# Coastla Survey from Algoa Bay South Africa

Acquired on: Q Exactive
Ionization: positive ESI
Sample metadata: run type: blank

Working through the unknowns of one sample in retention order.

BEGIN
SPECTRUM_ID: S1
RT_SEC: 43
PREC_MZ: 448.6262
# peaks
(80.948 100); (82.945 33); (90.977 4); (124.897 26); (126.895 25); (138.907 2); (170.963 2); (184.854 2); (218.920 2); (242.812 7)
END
Likely inorganic or metal-containing ion. Confidence 0.80.

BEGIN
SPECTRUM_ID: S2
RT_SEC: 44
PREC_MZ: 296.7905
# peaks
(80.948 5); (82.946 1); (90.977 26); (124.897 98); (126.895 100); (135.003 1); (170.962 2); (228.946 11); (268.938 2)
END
Likely inorganic or metal-containing ion. Confidence 0.80.

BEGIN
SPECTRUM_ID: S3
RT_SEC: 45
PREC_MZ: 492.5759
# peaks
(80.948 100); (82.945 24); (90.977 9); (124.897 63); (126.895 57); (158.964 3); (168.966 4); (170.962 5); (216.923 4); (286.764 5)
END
Likely inorganic or metal-containing ion. Confidence 0.80.

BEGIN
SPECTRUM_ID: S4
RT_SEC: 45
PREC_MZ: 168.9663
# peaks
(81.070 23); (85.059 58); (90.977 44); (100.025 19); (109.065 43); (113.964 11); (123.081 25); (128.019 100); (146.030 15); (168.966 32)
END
Formula: undetermined. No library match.

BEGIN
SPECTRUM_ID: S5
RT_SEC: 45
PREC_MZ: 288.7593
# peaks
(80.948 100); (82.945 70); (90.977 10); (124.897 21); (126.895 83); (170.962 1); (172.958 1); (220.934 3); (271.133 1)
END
Likely inorganic or metal-containing ion. Confidence 0.80.

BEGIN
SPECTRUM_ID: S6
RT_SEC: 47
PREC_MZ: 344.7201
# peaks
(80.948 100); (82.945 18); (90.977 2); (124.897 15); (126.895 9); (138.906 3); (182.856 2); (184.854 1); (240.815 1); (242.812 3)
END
Likely inorganic or metal-containing ion. Confidence 0.80.

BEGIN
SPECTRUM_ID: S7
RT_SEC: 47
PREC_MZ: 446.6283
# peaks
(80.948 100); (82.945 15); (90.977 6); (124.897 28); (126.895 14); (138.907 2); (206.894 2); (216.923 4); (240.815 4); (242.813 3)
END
Likely inorganic or metal-containing ion. Confidence 0.80.

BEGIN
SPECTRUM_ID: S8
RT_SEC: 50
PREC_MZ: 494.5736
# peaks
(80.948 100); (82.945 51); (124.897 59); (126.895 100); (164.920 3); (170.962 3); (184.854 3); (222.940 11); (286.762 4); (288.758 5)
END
Likely inorganic or metal-containing ion. Confidence 0.80.

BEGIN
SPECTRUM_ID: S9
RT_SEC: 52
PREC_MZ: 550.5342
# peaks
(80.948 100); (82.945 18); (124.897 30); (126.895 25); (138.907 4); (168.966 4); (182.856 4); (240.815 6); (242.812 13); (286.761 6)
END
Likely inorganic or metal-containing ion. Confidence 0.80.

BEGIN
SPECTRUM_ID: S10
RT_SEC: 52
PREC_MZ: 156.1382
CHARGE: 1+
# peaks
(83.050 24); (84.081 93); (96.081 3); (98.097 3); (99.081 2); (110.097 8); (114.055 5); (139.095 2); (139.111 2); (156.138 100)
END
Tentative composition C9H18NO+. The call may need more than this one scan. Confidence 0.70.
Peak assignments: 83.050 = C5H7O+ loss of C4H11N; 84.081 = C5H10N+ loss of C4H8O; 110.097 = C7H12N+ loss of C2H6O; 156.138 = precursor
Possible structures for C9H17NO [M+H]+ (probability): Triacetonamine, CC1(C)CC(=O)CC(C)(C)N1: 0.41; 8-amino-2-methyloct-2-en-4-one, CC(C)=CC(=O)CCCCN: 0.04; none of these: 0.55

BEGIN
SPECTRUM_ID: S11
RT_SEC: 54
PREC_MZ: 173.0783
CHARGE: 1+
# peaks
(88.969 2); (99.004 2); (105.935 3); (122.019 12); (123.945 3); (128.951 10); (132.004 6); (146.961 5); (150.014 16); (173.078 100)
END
Tentative composition C6H14NaO4+. The call may need more than this one scan.

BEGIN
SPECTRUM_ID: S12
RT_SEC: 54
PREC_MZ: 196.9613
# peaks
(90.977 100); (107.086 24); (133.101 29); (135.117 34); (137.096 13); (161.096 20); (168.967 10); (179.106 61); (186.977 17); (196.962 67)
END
Losses from the precursor: CO to 168.967. Formula: undetermined. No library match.

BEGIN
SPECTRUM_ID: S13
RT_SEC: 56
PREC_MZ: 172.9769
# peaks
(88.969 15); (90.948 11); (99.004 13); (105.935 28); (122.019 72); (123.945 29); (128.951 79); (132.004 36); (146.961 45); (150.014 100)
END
Likely inorganic or metal-containing ion. Confidence 0.80.

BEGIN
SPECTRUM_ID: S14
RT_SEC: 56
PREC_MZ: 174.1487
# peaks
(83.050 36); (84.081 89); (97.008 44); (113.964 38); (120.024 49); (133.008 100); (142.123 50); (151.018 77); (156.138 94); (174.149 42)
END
Ion formula C9H20NO2+; adduct and structure open. A better scan would help confirm this.

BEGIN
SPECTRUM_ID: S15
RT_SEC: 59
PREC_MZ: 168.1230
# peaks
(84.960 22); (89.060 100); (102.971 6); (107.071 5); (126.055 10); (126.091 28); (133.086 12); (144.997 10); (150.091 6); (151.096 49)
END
[M+NH4]+ of C6H14O4, probably Triethylene glycol, OCCOCCOCCO. Class: Organooxygen compounds. Confidence 0.79.
Peak assignments: 89.060 = C4H9O2+ from *CCOCCO; 107.071 = C4H11O3+ from *OCCOCCO; 133.086 = C6H13O3+ loss of H2O + NH3; 151.096 = C6H15O4+ loss of NH3
Possible structures for C6H14O4 [M+NH4]+ (probability): Triethylene glycol, OCCOCCOCCO: 0.79; none of these: 0.21

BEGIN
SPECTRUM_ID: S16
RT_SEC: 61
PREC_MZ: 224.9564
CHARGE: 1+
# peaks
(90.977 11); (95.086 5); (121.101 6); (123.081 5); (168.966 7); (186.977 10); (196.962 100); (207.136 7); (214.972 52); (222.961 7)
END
Likely inorganic or metal-containing ion. Confidence 0.80.

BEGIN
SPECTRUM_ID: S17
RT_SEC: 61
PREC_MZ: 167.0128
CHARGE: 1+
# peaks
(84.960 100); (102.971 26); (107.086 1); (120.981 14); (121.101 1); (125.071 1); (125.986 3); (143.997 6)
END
Likely inorganic or metal-containing ion. Confidence 0.80.

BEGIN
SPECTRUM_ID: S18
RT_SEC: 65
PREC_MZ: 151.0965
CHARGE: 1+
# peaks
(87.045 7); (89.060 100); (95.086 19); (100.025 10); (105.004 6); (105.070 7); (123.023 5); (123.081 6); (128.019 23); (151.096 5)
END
[M+H]+ of C6H14O4, probably Triethylene glycol, OCCOCCOCCO. Class: Organooxygen compounds. Confidence 0.80.
Peak assignments: 87.045 = C4H7O2+ loss of C2H8O2; 89.060 = C4H9O2+ from *CCOCCO; 151.096 = precursor
Possible structures for C6H14O4 [M+H]+ (probability): Triethylene glycol, OCCOCCOCCO: 0.80; none of these: 0.20

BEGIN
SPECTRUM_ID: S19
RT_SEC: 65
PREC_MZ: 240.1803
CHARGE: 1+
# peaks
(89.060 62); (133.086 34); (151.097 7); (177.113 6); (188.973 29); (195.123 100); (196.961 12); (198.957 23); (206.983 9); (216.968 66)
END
[M+NH4]+ of C10H22O5; best candidate, uncertain: 3,6,9,12-Tetraoxatetradecan-1-ol, CCOCCOCCOCCOCCO. Some main peaks are unassigned, so the spectrum may be mixed.

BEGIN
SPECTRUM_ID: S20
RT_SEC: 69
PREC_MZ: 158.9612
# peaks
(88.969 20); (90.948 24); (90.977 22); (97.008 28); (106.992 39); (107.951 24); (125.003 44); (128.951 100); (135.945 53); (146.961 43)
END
Likely iron adduct ion: FeC3H5NO3+. Confidence 0.97.

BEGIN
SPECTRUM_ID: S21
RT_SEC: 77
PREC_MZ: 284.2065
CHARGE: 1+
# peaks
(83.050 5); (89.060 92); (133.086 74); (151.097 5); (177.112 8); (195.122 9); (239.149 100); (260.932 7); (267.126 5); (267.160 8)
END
[M+NH4]+ of C12H26O6; best candidate, uncertain: 3,6,9,12,15-Pentaoxaheptadecan-1-ol, CCOCCOCCOCCOCCOCCO. Class: Organooxygen compounds. Confidence 0.54.
Peak assignments: 89.060 = C4H9O2+ loss of C8H21NO4; 133.086 = C6H13O3+ loss of C6H17NO3; 151.097 = C6H15O4+ loss of C6H15NO2; 195.122 = C8H19O5+ loss of C4H11NO; 239.149 = C10H23O6+ loss of C2H7N
Possible structures for C12H26O6 [M+NH4]+ (probability): 3,6,9,12,15-Pentaoxaheptadecan-1-ol, CCOCCOCCOCCOCCOCCO: 0.54; none of these: 0.46

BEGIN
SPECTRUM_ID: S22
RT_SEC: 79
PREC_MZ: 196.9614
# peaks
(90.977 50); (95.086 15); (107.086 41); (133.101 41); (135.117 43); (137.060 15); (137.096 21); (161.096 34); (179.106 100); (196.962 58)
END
Formula: undetermined. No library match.

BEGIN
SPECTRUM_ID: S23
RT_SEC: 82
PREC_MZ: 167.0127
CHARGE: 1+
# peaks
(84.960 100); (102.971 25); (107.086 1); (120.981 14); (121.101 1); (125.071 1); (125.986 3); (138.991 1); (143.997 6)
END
Likely inorganic or metal-containing ion. Confidence 0.80.

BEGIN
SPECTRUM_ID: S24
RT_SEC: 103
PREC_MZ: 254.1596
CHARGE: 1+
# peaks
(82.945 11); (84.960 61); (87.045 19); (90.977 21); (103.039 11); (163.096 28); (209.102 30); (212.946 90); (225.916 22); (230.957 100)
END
Tentative composition C10H24NO6+. The call may need more than this one scan. Some main peaks are unassigned, so the spectrum may be mixed.

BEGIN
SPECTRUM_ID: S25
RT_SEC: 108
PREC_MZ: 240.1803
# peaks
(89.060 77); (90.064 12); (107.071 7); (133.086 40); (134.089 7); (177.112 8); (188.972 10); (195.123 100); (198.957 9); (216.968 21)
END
[M+NH4]+ of C10H22O5; best candidate, uncertain: 3,6,9,12-Tetraoxatetradecan-1-ol, CCOCCOCCOCCOCCO. Class: Organooxygen compounds. Confidence 0.61.
Peak assignments: 89.060 = C4H9O2+ loss of C6H17NO3; 107.071 = C4H11O3+ loss of C6H15NO2; 177.112 = C8H17O4+ loss of C2H9NO; 195.123 = C8H19O5+ loss of C2H7N
Possible structures for C10H22O5 [M+NH4]+ (probability): 3,6,9,12-Tetraoxatetradecan-1-ol, CCOCCOCCOCCOCCO: 0.61; 2-[2-[2-(1-ethoxyethoxy)ethoxy]ethoxy]ethanol, CCOC(C)OCCOCCOCCO: 0.03; none of these: 0.36

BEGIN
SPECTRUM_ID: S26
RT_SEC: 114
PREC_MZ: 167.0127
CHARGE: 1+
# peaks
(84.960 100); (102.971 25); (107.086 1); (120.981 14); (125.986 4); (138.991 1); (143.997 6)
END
Likely inorganic or metal-containing ion. Confidence 0.80.

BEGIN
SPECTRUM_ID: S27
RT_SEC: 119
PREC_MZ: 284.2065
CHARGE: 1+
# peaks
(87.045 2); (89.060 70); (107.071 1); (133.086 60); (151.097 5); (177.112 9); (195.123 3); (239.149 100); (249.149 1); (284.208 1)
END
[M+NH4]+ of C12H26O6; best candidate, uncertain: 3,6,9,12,15-Pentaoxaheptadecan-1-ol, CCOCCOCCOCCOCCOCCO. Class: Organooxygen compounds. Confidence 0.55.
Peak assignments: 89.060 = C4H9O2+ loss of C8H21NO4; 133.086 = C6H13O3+ loss of C6H17NO3; 151.097 = C6H15O4+ loss of C6H15NO2; 239.149 = C10H23O6+ loss of C2H7N; 284.208 = precursor
Possible structures for C12H26O6 [M+NH4]+ (probability): 3,6,9,12,15-Pentaoxaheptadecan-1-ol, CCOCCOCCOCCOCCOCCO: 0.55; none of these: 0.45

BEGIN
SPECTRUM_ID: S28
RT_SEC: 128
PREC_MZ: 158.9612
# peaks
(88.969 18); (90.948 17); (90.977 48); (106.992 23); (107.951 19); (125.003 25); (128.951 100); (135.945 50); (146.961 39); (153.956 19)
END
Likely inorganic or metal-containing ion. Confidence 0.80.

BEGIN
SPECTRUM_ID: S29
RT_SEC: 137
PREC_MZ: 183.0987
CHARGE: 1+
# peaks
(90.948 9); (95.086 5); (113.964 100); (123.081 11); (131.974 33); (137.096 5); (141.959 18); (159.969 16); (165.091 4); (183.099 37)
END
Tentative composition C6H11N6O+. The call may need more than this one scan. Some main peaks are unassigned, so the spectrum may be mixed.

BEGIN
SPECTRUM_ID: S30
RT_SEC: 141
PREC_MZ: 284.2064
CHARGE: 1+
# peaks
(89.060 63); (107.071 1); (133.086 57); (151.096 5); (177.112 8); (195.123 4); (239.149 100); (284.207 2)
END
[M+NH4]+ of C12H26O6; best candidate, uncertain: 3,6,9,12,15-Pentaoxaheptadecan-1-ol, CCOCCOCCOCCOCCOCCO. Class: Organooxygen compounds. Confidence 0.55.
Peak assignments: 89.060 = C4H9O2+ loss of C8H21NO4; 133.086 = C6H13O3+ loss of C6H17NO3; 151.096 = C6H15O4+ loss of C6H15NO2; 195.123 = C8H19O5+ loss of C4H11NO; 239.149 = C10H23O6+ loss of C2H7N; 284.207 = precursor
Possible structures for C12H26O6 [M+NH4]+ (probability): 3,6,9,12,15-Pentaoxaheptadecan-1-ol, CCOCCOCCOCCOCCOCCO: 0.55; none of these: 0.45
